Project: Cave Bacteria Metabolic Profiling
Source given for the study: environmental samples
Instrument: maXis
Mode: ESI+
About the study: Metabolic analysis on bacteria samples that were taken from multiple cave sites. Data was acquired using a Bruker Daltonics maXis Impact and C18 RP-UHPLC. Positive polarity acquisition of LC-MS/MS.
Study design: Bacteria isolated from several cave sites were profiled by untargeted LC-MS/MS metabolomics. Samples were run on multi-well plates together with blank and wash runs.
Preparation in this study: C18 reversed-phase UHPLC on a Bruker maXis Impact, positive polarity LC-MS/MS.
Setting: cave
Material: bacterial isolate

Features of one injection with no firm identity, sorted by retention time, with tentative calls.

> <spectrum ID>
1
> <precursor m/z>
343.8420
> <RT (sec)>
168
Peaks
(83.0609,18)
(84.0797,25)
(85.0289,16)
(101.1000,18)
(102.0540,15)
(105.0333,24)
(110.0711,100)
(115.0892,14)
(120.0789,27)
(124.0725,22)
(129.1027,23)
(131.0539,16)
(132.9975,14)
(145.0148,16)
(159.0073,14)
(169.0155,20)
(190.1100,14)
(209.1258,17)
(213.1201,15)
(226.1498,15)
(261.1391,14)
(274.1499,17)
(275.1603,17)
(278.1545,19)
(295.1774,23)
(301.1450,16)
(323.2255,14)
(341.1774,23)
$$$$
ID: Small ions: 102.0540 C4H8NO2+, 84.0797 C5H10N+. Commonly read as 84.0797 (lysine or pipecolate immonium), though other structures fit.

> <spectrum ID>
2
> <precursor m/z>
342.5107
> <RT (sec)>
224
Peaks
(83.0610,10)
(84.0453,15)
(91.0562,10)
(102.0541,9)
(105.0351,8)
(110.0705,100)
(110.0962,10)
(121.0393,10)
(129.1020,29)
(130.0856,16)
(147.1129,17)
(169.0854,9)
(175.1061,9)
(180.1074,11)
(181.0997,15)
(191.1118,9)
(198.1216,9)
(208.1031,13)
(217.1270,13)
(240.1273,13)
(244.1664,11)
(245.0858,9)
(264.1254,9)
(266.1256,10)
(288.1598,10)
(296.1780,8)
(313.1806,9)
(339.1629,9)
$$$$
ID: Small ions: 102.0541 C4H8NO2+, 84.0453 C4H6NO+, 83.0610 C4H7N2+.

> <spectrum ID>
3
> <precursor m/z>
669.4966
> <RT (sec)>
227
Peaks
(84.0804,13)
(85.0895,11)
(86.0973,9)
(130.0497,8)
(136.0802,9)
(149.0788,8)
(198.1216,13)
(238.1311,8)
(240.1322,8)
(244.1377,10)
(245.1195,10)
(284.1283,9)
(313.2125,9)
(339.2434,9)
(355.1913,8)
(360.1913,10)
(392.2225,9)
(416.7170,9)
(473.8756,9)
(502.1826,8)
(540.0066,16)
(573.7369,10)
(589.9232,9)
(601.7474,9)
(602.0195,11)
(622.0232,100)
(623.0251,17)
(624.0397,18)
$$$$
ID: Small ions: 86.0973 C5H12N+, 84.0804 C5H10N+.

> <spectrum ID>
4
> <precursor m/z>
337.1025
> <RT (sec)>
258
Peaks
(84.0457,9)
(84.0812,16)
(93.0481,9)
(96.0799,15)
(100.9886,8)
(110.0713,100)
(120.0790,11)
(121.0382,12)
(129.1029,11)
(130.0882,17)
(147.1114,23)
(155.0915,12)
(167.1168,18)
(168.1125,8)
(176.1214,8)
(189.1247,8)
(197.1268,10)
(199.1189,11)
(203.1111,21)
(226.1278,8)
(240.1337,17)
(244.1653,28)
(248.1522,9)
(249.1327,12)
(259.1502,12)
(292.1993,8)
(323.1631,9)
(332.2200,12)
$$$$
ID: Small ions: 147.1114 C6H15N2O2+, 130.0882 C6H12NO2+, 84.0812 C5H10N+, 84.0457 C4H6NO+. Commonly read as 84.0812 (lysine or pipecolate immonium), though other structures fit.

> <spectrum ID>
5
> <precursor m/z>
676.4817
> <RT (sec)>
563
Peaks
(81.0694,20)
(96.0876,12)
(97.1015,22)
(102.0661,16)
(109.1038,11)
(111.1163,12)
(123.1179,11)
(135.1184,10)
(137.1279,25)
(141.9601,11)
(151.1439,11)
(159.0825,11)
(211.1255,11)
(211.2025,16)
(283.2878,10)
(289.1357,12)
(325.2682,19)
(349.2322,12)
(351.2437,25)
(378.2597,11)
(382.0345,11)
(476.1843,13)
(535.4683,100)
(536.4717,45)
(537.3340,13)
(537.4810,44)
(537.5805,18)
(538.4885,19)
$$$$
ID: Mass differences fit C2H8NO4P to 535.4683. Small ions: 135.1184 C10H15+, 123.1179 C9H15+, 111.1163 C8H15+, 97.1015 C7H13+.
